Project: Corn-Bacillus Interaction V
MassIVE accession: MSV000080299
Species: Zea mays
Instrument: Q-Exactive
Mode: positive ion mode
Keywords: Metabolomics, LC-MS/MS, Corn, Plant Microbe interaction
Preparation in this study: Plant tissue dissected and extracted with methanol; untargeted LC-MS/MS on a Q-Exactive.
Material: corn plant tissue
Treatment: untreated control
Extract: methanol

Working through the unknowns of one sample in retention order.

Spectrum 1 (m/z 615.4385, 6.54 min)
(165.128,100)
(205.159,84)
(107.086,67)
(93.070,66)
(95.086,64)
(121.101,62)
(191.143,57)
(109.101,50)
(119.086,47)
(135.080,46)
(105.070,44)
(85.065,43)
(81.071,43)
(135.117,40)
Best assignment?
Fragments with one fitting formula: 135.117 C10H15+, 119.086 C9H11+, 109.101 C8H13+, 107.086 C8H11+, 105.070 C8H9+, 95.086 C7H11+, 93.070 C7H9+, 81.071 C6H9+. Formula candidates: C34H64O7P+ 0.49; C41H59O4+ 0.15. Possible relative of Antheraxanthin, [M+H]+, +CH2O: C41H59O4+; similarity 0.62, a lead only.

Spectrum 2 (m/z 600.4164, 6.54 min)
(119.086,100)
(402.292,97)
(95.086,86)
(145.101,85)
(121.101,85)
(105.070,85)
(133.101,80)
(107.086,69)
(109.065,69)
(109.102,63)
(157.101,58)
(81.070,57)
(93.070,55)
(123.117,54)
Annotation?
Fragments with one fitting formula: 157.101 C12H13+, 145.101 C11H13+, 133.101 C10H13+, 123.117 C9H15+, 119.086 C9H11+, 107.086 C8H11+, 105.070 C8H9+, 95.086 C7H11+, 93.070 C7H9+, 81.070 C6H9+.

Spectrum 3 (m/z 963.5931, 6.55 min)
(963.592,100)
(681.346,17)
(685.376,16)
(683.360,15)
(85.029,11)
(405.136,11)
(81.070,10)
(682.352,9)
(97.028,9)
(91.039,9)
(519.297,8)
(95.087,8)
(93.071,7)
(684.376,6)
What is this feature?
Fragments with one fitting formula: 95.087 C7H11+, 93.071 C7H9+, 91.039 C3H7O3+, 85.029 C4H5O2+, 81.070 C6H9+.

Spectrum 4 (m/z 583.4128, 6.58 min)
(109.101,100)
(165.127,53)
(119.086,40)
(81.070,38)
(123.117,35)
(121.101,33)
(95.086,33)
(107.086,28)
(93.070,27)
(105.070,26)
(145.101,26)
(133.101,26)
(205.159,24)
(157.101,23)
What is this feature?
Best ion formula, uncertain: C40H55O3+. This scan alone may not settle the call. Estimated probability 0.82.
Peak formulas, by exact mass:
  205.159 C14H21O+
  165.127 C11H17O+
  157.101 C12H13+
  145.101 C11H13+
  133.101 C10H13+
  123.117 C9H15+
  119.086 C9H11+
  109.101 C8H13+
  107.086 C8H11+
  105.070 C8H9+
  95.086 C7H11+
  93.070 C7H9+
  81.070 C6H9+

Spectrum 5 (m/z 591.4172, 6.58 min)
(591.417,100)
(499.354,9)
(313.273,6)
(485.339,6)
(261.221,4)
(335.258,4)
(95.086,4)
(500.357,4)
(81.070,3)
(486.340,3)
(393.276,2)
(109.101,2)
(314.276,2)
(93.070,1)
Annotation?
C40H56NaO2+; most likely C40H56O2 as [M+Na]+. No structure assigned. This ion alone may not settle the call. Estimated probability 0.87.
Peak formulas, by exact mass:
  591.417 C40H56NaO2+ (precursor)
  393.276 C25H38NaO2+ (C15H18 lost)
  261.221 C18H29O+
  109.101 C8H13+
  95.086 C7H11+
  93.070 C7H9+
  81.070 C6H9+

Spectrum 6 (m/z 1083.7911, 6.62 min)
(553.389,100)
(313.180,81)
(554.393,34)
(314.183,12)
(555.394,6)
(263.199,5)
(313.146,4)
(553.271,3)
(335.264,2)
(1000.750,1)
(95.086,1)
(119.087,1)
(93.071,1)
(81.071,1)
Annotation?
Best ion formula, uncertain: C60H116NaO10S2+. This ion alone may not settle the call. Much of the strong signal is not assigned to this ion.

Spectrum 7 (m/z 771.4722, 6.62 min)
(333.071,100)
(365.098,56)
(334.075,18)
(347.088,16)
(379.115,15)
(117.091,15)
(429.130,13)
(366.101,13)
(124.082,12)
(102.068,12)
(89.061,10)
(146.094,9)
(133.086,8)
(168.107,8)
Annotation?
Fragments with one fitting formula: 133.086 C6H13O3+, 89.061 C4H9O2+.

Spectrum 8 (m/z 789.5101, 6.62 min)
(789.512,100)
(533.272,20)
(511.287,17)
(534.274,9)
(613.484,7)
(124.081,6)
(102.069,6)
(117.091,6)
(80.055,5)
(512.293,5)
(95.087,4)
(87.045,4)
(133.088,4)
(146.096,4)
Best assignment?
Fragments with one fitting formula: 146.096 C10H12N+, 87.045 C4H7O2+.
